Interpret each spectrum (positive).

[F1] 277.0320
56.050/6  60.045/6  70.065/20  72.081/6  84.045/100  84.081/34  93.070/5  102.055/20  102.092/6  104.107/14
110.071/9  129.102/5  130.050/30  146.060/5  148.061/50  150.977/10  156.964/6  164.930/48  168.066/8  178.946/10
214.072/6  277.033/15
Reads as inorganic or metal-containing ion. This scan alone may not settle the call. Retention 22 s.

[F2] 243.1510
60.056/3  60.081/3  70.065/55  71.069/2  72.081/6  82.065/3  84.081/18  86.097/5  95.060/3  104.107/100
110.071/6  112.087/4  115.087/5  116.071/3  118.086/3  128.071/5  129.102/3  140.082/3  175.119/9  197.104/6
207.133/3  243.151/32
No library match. No confident formula. By mass alone: 115.087 C5H11N2O+, 104.107 C5H14NO+, 84.081 C5H10N+, 72.081 C4H10N+, 70.065 C4H8N+. Often a marker: 104.107 (choline), 84.081 (lysine or pipecolate immonium), 70.065 (proline immonium); isomers are possible. Retention 24 s.

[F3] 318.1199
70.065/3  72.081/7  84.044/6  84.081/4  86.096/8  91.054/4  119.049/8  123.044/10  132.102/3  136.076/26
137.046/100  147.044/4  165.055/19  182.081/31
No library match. Candidate ion formulas, none certain: C14H16N5O4+, score 0.64. Top candidate: [M+H]+ of C14H15N5O4. If C14H16N5O4+: peaks explained: 182.081 C9H12NO3+, 165.055 C9H9O3+, 147.044 C9H7O2+, 137.046 C5H5N4O+, 136.076 C8H10NO+, 123.044 C7H7O2+, 119.049 C8H7O+, 84.081 C5H10N+, 84.044 C4H6NO+, 72.081 C4H10N+. Retention 24 s.

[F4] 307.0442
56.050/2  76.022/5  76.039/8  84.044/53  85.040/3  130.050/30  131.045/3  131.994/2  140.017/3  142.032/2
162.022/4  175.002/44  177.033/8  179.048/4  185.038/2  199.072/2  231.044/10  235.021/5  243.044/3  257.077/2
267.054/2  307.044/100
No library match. Candidate ion formulas, none certain: C8H12N4O7P+, score 0.27. Neutral losses: C5H8O4 to 175.002. By mass alone: 130.050 C5H8NO3+, 85.040 C3H5N2O+, 84.044 C4H6NO+, 76.039 C2H6NO2+. Often a marker: 84.044 (glutamate or glutamine fragment); isomers are possible. Retention 27 s.

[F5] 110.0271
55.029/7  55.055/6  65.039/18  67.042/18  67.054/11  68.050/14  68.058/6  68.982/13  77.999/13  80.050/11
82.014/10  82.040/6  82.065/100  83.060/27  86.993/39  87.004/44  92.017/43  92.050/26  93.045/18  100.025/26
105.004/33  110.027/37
Ion formula probably C2H8NO2S+. Retention 28 s.

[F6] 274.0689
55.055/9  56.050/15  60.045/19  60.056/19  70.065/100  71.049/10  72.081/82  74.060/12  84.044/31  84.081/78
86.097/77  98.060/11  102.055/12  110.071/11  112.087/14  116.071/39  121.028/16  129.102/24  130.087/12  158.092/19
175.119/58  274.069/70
Ion formula probably C9H17KNO6+. Another ion of the same compound would help confirm this. Retention 29 s.
Peaks:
  274.069 precursor
  130.087 C6H12NO2+
  121.028 C7H5O2+
  116.071 C5H10NO2+
  102.055 C4H8NO2+
  98.060 C5H8NO+
  86.097 C5H12N+
  84.081 C5H10N+
  84.044 C4H6NO+
  74.060 C3H8NO+
  72.081 C4H10N+
  71.049 C4H7O+
  70.065 C4H8N+
  60.045 C2H6NO+
  56.050 C3H6N+
  55.055 C4H7+

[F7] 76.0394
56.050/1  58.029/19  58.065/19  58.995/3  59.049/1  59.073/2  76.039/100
Likely formula C2H5NO2 ([M+H]+, ion C2H6NO2+). Retention 29 s.

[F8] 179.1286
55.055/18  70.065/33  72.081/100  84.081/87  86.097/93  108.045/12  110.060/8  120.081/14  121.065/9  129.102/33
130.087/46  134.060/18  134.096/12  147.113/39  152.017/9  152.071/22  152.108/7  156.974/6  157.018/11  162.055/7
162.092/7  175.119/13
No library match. No confident formula. By mass alone: 147.113 C6H15N2O2+, 134.096 C9H12N+, 121.065 C8H9O+, 120.081 C8H10N+, 86.097 C5H12N+, 84.081 C5H10N+, 72.081 C4H10N+, 70.065 C4H8N+. Often a marker: 86.097 (leucine or isoleucine immonium), 84.081 (lysine or pipecolate immonium), 70.065 (proline immonium); isomers are possible. Retention 31 s.

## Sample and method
Organism: Mus musculus
Acquired on: Q Exactive
Setting: 5 cm from anus
Health: healthy
Material: large intestine tissue
Treatment: uninfected control
Time: 12 days post infection
Method: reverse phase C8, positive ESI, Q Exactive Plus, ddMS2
Title: Mice GIMap Large-Intestine Positive
